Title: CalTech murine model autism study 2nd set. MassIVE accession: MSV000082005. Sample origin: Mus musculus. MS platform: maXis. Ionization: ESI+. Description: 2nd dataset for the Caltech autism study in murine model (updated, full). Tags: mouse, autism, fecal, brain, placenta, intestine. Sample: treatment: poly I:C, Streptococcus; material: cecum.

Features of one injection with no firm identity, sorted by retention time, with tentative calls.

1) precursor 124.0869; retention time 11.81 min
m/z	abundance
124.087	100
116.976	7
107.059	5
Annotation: Best ion formula, uncertain: C6H10N3+. A better scan would help confirm this.

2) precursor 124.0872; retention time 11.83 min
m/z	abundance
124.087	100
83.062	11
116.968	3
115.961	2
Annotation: Best ion formula, uncertain: C6H10N3+. A better scan would help confirm this.

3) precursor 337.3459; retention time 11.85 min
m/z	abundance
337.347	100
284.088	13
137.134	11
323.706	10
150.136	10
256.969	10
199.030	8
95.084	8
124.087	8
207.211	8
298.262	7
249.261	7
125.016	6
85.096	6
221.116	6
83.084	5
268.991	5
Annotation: Best ion formula, uncertain: C23H45O+. Another ion of the same compound would help confirm this.

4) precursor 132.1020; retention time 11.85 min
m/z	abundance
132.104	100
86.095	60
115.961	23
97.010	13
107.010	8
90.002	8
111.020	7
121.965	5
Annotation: Neutral losses: CH2O2 to 86.095. Fragments with one fitting formula: 86.095 C5H12N+.

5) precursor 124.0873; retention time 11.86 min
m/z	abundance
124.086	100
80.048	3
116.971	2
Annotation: Best ion formula, uncertain: C6H10N3+. A better scan would help confirm this.

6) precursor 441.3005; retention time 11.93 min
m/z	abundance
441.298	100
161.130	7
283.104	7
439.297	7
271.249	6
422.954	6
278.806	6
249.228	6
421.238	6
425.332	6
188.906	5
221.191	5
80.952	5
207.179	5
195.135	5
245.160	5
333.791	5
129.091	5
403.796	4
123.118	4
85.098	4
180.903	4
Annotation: Best ion formula, uncertain: C26H42NaO4+. A better scan would help confirm this.

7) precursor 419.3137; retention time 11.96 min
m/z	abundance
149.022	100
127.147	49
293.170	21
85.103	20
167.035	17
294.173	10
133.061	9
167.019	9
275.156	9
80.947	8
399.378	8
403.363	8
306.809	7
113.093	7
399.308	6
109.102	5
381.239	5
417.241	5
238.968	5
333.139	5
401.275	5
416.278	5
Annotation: Best ion formula, uncertain: C26H43O4+. Class: Benzene and substituted derivatives.
Peak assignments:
m/z 109.102 C8H13+
m/z 127.147 C9H19+
m/z 149.022 C8H5O3+

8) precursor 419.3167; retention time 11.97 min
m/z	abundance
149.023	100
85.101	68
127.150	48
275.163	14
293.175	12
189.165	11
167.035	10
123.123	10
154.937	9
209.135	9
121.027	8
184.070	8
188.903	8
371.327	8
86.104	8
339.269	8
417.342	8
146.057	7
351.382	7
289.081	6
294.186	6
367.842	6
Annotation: Likely formula C26H42O4 ([M+H]+, ion C26H43O4+). A better scan would help confirm this.
Peak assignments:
m/z 85.101 C6H13+
m/z 149.023 C8H5O3+
m/z 167.035 C8H7O4+
m/z 189.165 C14H21+
m/z 275.163 C17H23O3+
m/z 293.175 C17H25O4+
m/z 339.269 C24H35O+

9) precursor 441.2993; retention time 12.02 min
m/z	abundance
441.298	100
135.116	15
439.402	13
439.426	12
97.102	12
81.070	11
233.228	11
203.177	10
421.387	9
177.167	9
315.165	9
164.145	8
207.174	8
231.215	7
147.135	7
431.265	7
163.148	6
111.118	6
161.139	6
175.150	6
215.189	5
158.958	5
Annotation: Best ion formula, uncertain: C28H41O4+. A better scan would help confirm this.

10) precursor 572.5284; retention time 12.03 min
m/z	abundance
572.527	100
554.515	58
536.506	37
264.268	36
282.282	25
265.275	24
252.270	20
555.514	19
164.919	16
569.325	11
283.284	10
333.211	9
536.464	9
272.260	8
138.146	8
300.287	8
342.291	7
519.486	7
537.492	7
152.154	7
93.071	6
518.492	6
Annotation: Best ion formula, uncertain: C34H70NO5+. Class: Sphingolipids.
Peak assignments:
m/z 252.270 C17H34N+
m/z 264.268 C18H34N+
m/z 272.260 C16H34NO2+
m/z 518.492 C34H64NO2+
m/z 536.506 C34H66NO3+
m/z 537.492 C34H65O4+
m/z 554.515 C34H68NO4+
m/z 572.527 precursor

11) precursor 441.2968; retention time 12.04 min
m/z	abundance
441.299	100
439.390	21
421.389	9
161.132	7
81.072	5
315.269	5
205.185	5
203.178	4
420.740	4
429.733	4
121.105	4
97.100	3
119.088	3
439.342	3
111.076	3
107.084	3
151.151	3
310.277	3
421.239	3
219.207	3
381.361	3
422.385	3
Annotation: Best ion formula, uncertain: C26H42NaO4+. A better scan would help confirm this.

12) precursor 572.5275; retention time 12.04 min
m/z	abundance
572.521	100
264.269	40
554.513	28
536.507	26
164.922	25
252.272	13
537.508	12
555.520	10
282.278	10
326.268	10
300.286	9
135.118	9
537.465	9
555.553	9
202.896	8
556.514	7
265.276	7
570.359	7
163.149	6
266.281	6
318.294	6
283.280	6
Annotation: Ion formula C34H70NO5+; adduct and structure open.

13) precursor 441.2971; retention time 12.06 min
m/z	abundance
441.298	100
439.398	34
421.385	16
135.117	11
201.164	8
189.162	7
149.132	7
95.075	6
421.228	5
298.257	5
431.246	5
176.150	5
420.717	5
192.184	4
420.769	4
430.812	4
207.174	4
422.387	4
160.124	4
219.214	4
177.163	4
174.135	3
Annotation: Best ion formula, uncertain: C28H41O4+. A better scan would help confirm this.

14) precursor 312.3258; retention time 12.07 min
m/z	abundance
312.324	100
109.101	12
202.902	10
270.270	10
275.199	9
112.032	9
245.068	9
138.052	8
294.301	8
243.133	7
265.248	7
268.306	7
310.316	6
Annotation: Best ion formula, uncertain: C20H42NO+. A better scan would help confirm this.

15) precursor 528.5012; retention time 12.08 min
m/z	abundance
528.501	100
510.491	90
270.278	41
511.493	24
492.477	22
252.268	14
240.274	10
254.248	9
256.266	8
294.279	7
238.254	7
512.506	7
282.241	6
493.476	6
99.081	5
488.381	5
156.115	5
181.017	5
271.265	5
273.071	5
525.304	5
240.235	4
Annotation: Likely formula C32H65NO4 ([M+H]+, ion C32H66NO4+). Class: Sphingolipids.
Peak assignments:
m/z 99.081 C6H11O+
m/z 238.254 C16H32N+
m/z 252.268 C17H34N+
m/z 254.248 C16H32NO+
m/z 270.278 C17H36NO+
m/z 282.241 C17H32NO2+
m/z 492.477 C32H62NO2+
m/z 510.491 C32H64NO3+
m/z 528.501 precursor

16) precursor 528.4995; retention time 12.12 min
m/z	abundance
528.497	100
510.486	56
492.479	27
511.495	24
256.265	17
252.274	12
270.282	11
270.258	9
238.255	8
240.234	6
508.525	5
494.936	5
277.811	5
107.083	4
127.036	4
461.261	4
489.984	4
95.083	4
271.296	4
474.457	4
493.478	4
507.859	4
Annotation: Likely formula C32H65NO4 ([M+H]+, ion C32H66NO4+).
Peak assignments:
m/z 240.234 C15H30NO+
m/z 256.265 C16H34NO+
m/z 492.479 C32H62NO2+
m/z 510.486 C32H64NO3+
m/z 528.497 precursor

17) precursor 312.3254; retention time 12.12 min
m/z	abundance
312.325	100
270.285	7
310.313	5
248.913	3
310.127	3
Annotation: Best ion formula, uncertain: C20H42NO+. A better scan would help confirm this.

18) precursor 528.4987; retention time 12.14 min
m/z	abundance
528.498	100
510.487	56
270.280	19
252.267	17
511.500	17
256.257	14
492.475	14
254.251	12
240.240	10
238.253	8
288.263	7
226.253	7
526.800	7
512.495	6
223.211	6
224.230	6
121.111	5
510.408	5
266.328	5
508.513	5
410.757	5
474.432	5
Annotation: Likely the lipid Cer 32:0;O3 (C32H65NO4, [M+H]+).
Peak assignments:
m/z 226.253 C15H32N+
m/z 238.253 C16H32N+
m/z 252.267 C17H34N+
m/z 270.280 C17H36NO+
m/z 492.475 C32H62NO2+
m/z 510.487 C32H64NO3+
m/z 528.498 precursor

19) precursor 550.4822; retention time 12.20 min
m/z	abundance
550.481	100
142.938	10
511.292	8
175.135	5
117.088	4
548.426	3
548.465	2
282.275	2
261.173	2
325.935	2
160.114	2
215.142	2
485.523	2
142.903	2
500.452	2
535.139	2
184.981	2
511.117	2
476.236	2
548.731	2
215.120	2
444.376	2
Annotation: Ion formula C32H65NNaO4+; adduct and structure open. Another ion of the same compound would help confirm this.

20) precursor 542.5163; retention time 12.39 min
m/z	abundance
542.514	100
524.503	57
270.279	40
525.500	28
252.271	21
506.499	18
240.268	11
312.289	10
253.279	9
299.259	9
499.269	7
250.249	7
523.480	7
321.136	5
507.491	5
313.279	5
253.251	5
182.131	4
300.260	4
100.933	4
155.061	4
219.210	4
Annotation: Likely formula C33H67NO4 ([M+H]+, ion C33H68NO4+). Class: Sphingolipids.
Peak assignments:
m/z 219.210 C16H27+
m/z 240.268 C16H34N+
m/z 253.251 C17H33O+
m/z 270.279 C17H36NO+
m/z 299.259 C18H35O3+
m/z 312.289 C19H38NO2+
m/z 524.503 C33H66NO3+
m/z 542.514 precursor

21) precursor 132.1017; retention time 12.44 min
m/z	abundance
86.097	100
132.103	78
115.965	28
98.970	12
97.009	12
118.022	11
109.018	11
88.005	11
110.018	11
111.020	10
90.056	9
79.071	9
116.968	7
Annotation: Likely formula C6H13NO2 ([M+H]+, ion C6H14NO2+).

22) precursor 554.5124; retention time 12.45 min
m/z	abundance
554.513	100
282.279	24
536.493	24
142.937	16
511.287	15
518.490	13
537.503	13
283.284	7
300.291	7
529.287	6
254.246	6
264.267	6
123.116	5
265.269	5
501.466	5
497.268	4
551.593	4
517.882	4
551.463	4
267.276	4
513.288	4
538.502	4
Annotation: Ion formula C34H68NO4+; adduct and structure open. A better scan would help confirm this.
